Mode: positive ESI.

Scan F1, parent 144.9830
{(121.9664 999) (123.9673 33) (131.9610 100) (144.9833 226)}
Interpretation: Tentative composition C5H2N2NaS+. This spectrum alone may not be enough to confirm it. Some main peaks are unassigned, so the spectrum may be mixed. RT 9.3 min.

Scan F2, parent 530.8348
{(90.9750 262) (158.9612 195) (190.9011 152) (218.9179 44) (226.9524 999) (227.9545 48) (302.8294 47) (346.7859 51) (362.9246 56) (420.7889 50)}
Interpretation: Reads as inorganic or metal-containing ion. (p = 0.80). RT 9.3 min.

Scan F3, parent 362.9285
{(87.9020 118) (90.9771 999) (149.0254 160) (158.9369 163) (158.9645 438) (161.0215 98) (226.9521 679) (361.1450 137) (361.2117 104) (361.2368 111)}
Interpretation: Reads as inorganic or metal-containing ion. (p = 0.80). RT 9.4 min.

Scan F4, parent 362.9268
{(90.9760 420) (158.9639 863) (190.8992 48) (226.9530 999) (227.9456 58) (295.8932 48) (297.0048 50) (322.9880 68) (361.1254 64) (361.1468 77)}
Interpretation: Reads as inorganic or metal-containing ion. (p = 0.80). RT 9.4 min.

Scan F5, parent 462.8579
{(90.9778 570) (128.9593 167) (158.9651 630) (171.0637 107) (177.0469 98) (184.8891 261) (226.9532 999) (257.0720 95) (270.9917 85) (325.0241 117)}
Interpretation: Reads as inorganic or metal-containing ion. This scan alone may not settle the call. (p = 0.69). RT 9.4 min.

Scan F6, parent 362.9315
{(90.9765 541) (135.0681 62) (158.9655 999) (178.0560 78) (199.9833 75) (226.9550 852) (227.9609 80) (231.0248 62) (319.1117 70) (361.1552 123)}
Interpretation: Reads as salt cluster ion (C2H9O10SNa6+). (p = 0.97). RT 9.4 min.

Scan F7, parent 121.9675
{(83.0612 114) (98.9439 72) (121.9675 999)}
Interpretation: Reads as inorganic or metal-containing ion. This scan alone may not settle the call. (p = 0.51). RT 9.5 min.

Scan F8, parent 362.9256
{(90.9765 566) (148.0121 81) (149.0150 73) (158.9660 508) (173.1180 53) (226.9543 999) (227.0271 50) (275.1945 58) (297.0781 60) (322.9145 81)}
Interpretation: Reads as inorganic or metal-containing ion. (p = 0.80). RT 9.5 min.

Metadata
MS platform: impact
Study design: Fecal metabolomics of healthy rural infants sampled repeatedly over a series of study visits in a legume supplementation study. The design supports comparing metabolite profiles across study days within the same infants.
Run type: blank
Method: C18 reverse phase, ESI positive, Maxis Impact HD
Study: Malawi Legume Study
Tags: Stool, metabolomics
